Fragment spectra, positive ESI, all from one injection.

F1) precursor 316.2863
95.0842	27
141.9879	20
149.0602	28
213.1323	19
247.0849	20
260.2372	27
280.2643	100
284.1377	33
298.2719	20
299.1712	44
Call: Best ion formula, uncertain: C18H38NO3+. Much of the strong signal is not assigned to this ion. RT = 4.9 min

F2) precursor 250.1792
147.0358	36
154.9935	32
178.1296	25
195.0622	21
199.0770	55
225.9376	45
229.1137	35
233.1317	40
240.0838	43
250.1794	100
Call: Best ion formula, uncertain: C15H24NO2+. A better scan would help confirm this. Much of the strong signal is not assigned to this ion. RT = 4.4 min

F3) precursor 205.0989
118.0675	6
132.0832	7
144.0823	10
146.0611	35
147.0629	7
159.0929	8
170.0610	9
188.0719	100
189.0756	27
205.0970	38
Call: [M+H]+ of C11H12N2O2, probably Tryptophan, NC(Cc1c[nH]c2ccccc12)C(=O)O. (p = 0.82). RT = 1.5 min.
Structure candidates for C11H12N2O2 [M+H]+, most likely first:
- 82% Tryptophan, NC(Cc1c[nH]c2ccccc12)C(=O)O
- 18% something else
Fragment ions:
- m/z 205.0970 precursor
- m/z 188.0719 C11H10NO2+ (NH3 lost)
- m/z 170.0610 C11H8NO+ (H2O + NH3 lost)
- m/z 159.0929 C10H11N2+ tryptophan immonium
- m/z 146.0611 C9H8NO+ (C2H5NO lost)
- m/z 144.0823 C10H10N+ (CH3NO2 lost)

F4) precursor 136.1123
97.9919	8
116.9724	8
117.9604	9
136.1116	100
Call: Best ion formula, uncertain: C9H14N+. RT = 4.8 min

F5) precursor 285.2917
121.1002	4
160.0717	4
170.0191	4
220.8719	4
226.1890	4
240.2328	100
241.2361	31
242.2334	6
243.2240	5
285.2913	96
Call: Best ion formula, uncertain: C17H37N2O+. (p = 0.52). RT = 4.7 min.
Structure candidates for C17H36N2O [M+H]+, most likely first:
- 15% N-[2-(dimethylamino)ethyl]tridecanamide, CCCCCCCCCCCCC(=O)NCCN(C)C
- 7% N-[3-(Dimethylamino)propyl]dodecanamide, CCCCCCCCCCCC(=O)NCCCN(C)C
- 4% N-[3-(ethylamino)propyl]dodecanamide, CCCCCCCCCCCC(=O)NCCCNCC
- 74% something else
Fragment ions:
- m/z 285.2913 precursor
- m/z 240.2328 C15H30NO+ (C2H7N lost)
- m/z 121.1002 C9H13+

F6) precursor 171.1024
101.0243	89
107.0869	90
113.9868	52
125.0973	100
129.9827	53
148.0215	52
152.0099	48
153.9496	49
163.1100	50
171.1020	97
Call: Best ion formula, uncertain: C9H15O3+. A better scan would help confirm this. Much of the strong signal is not assigned to this ion. RT = 4.2 min

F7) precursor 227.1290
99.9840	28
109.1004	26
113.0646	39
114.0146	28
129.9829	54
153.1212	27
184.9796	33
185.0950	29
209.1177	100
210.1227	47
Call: Best ion formula, uncertain: C12H19O4+. Much of the strong signal is not assigned to this ion. RT = 3.7 min

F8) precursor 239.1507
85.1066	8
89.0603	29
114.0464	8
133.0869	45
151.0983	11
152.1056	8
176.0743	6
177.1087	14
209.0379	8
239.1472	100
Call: Tentatively pentaethylene glycol, OCCOCCOCCOCCOCCO or a related isomer (C10H22O6, [M+H]+). RT = 1.9 min

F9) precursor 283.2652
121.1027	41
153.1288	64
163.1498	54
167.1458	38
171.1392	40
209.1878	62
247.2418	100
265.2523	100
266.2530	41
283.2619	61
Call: Best ion formula, uncertain: C18H35O2+. (p = 0.87). RT = 6.5 min.
Fragment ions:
- m/z 283.2619 precursor
- m/z 265.2523 C18H33O+ (H2O lost)
- m/z 247.2418 C18H31+ (2 H2O lost)
- m/z 209.1878 C14H25O+ (C4H10O lost)
- m/z 171.1392 C10H19O2+
- m/z 153.1288 C10H17O+
- m/z 121.1027 C9H13+

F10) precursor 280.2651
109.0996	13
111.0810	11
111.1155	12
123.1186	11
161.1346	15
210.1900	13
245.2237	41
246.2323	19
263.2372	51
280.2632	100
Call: A weak lead: FA 18:2 amide, C18H33NO, [M+H]+. (p = 0.57). RT = 6.9 min.
Fragment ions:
- m/z 280.2632 precursor
- m/z 263.2372 C18H31O+ (NH3 lost)
- m/z 245.2237 C18H29+ (H2O + NH3 lost)
- m/z 111.1155 C8H15+
- m/z 111.0810 C7H11O+
- m/z 109.0996 C8H13+

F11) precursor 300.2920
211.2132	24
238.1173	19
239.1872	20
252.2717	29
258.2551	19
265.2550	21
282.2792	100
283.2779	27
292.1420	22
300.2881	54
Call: Best ion formula, uncertain: C18H38NO2+. Much of the strong signal is not assigned to this ion. RT = 5.5 min

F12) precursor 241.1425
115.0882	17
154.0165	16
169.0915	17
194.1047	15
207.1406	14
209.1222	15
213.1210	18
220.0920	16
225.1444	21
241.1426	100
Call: Ion formula C13H21O4+; adduct and structure open. This ion alone may not settle the call. Much of the strong signal is not assigned to this ion. RT = 4.3 min

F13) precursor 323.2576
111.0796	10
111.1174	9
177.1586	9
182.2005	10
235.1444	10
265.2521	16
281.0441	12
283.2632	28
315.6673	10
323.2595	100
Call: Best ion formula, uncertain: C20H35O3+. RT = 6.5 min

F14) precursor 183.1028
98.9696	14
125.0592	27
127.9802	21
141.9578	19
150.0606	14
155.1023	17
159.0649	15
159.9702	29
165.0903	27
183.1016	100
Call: Best ion formula, uncertain: C10H15O3+. Much of the strong signal is not assigned to this ion. RT = 2.2 min

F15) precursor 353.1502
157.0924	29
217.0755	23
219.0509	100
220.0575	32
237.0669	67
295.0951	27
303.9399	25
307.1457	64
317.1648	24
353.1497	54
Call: Best ion formula, uncertain: C20H21N2O4+. A better scan would help confirm this. Much of the strong signal is not assigned to this ion. RT = 1.0 min

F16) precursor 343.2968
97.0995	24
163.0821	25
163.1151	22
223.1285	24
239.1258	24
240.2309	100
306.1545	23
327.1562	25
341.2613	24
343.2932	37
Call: Best ion formula, uncertain: C19H39N2O3+. Much of the strong signal is not assigned to this ion. RT = 5.0 min

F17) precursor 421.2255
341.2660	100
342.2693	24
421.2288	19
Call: Tentatively 2-[2-(2-dodecoxyethoxy)ethoxy]ethyl hydrogen sulfate, CCCCCCCCCCCCOCCOCCOCCOS(=O)(=O)O or a related isomer (C18H38O7S, [M+Na]+). (p = 0.53). RT = 6.0 min.
Structure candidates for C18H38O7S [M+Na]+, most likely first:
- 53% 2-[2-(2-dodecoxyethoxy)ethoxy]ethyl hydrogen sulfate, CCCCCCCCCCCCOCCOCCOCCOS(=O)(=O)O
- 47% something else
Fragment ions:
- m/z 341.2660 C18H38NaO4+ (SO3 lost)

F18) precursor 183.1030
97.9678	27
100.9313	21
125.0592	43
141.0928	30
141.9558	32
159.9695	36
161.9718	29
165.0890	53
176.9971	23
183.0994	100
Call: Best ion formula, uncertain: C10H15O3+. Much of the strong signal is not assigned to this ion. RT = 2.1 min

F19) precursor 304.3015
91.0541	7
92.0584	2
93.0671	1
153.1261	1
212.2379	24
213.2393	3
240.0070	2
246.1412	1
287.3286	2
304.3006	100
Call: Best ion formula, uncertain: C21H38N+. A better scan would help confirm this. (p = 0.87). RT = 5.8 min.
Fragment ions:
- m/z 304.3006 precursor
- m/z 212.2379 C14H30N+ (C7H8 lost)
- m/z 91.0541 C7H7+

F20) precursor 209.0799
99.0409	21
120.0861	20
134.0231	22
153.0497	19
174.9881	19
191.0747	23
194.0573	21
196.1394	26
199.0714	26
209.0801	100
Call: Best ion formula, uncertain: C11H13O4+. This ion alone may not settle the call. Much of the strong signal is not assigned to this ion. RT = 2.6 min

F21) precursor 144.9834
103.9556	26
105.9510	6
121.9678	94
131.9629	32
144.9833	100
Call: Best ion formula, uncertain: C5H2N2NaS+. A better scan would help confirm this. Much of the strong signal is not assigned to this ion. RT = 7.7 min

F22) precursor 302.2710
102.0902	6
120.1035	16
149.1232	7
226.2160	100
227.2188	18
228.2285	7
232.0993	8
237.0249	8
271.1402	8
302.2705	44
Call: Best ion formula, uncertain: C17H36NO3+. (p = 0.58). RT = 5.6 min.
Fragment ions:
- m/z 302.2705 precursor
- m/z 226.2160 C14H28NO+ (C3H8O2 lost)
- m/z 120.1035 C5H14NO2+
- m/z 102.0902 C5H12NO+

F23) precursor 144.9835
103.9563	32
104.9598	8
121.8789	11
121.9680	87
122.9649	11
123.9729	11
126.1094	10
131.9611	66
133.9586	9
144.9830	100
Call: Best ion formula, uncertain: C5H2N2NaS+. Much of the strong signal is not assigned to this ion. RT = 7.7 min

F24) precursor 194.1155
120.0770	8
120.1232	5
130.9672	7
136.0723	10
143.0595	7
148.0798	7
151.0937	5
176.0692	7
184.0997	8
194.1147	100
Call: Best ion formula, uncertain: C9H17NNaO2+. This ion alone may not settle the call. RT = 2.6 min

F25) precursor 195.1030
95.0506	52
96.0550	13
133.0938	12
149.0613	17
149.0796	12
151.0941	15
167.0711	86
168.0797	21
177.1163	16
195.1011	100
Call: Ion C11H15O3+, likely [M+H]+ of C11H14O3; structure open. (p = 0.88). RT = 5.3 min.
Structure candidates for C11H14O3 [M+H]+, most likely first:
- 24% Butyl paraben, CCCCOC(=O)c1ccc(O)cc1
- 5% Ethyl 4-ethoxybenzoate, CCOC(=O)c1ccc(OCC)cc1
- 71% something else
Fragment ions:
- m/z 195.1011 precursor
- m/z 167.0711 C9H11O3+ (C2H4 lost)
- m/z 149.0613 C9H9O2+ (C2H6O lost)
- m/z 95.0506 C6H7O+

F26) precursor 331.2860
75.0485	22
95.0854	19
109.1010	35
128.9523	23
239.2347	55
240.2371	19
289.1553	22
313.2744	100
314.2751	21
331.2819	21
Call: Best ion formula, uncertain: C19H39O4+. Much of the strong signal is not assigned to this ion. RT = 7.4 min

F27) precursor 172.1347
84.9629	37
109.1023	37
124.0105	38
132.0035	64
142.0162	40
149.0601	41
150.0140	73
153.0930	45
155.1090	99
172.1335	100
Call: Best ion formula, uncertain: C9H18NO2+. Much of the strong signal is not assigned to this ion. RT = 2.8 min

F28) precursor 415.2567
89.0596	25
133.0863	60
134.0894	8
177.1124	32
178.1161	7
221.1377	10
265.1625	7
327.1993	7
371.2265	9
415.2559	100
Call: [M+H]+ of C18H38O10, probably Nonaethylene glycol, OCCOCCOCCOCCOCCOCCOCCOCCOCCO. (p = 0.82). RT = 2.6 min.
Structure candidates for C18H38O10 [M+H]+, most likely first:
- 82% Nonaethylene glycol, OCCOCCOCCOCCOCCOCCOCCOCCOCCO
- 18% something else
Fragment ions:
- m/z 415.2559 precursor
- m/z 371.2265 C16H35O9+ (C2H4O lost)
- m/z 327.1993 C14H31O8+ from *OCCOCCOCCOCCOCCOCCOCCO
- m/z 265.1625 C12H25O6+ from *CCOCCOCCOCCOCCOCCO
- m/z 221.1377 C10H21O5+ from *CCOCCOCCOCCOCCO
- m/z 177.1124 C8H17O4+ from *CCOCCOCCOCCO
- m/z 133.0863 C6H13O3+ from *CCOCCOCCO
- m/z 89.0596 C4H9O2+ from *CCOCCO

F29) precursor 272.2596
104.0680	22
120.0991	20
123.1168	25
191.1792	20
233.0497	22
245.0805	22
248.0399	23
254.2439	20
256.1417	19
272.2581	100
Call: Best ion formula, uncertain: C16H34NO2+. Much of the strong signal is not assigned to this ion. RT = 4.9 min

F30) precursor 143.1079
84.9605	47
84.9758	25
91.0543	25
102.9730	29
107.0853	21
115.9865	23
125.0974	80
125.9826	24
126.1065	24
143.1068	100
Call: Best ion formula, uncertain: C8H15O2+. RT = 1.5 min

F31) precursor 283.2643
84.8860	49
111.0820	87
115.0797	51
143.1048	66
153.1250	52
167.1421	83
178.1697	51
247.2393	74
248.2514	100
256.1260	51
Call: Best ion formula, uncertain: C18H35O2+. RT = 6.6 min

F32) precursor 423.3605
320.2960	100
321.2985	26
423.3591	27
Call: Tentatively CCCCCC=CCC=CCCCCCCCC(=O)NCCC[N+](C)(C)CC(=O)[O-] or a related isomer (C25H46N2O3, [M+H]+). (p = 0.52). RT = 5.6 min.
Structure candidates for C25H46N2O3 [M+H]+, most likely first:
- 52% CCCCCC=CCC=CCCCCCCCC(=O)NCCC[N+](C)(C)CC(=O)[O-]
- 48% something else
Fragment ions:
- m/z 423.3591 precursor
- m/z 320.2960 C21H38NO+

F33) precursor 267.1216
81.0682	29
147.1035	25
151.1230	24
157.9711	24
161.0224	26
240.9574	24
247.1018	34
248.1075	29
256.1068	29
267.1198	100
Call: Best ion formula, uncertain: C12H20NaO5+. This ion alone may not settle the call. Much of the strong signal is not assigned to this ion. RT = 3.7 min

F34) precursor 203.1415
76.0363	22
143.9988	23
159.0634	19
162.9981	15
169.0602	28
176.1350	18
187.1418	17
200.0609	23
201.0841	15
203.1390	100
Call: Best ion formula, uncertain: C12H20NaO+. This ion alone may not settle the call. RT = 5.3 min

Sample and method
Sample origin: Homo sapiens
MS platform: maXis
This injection: material: hand skin swab; extract: ethanol-water (1:1); time: 4 months after first collection (Time2); method: maXis Impact, ESI positive
Title: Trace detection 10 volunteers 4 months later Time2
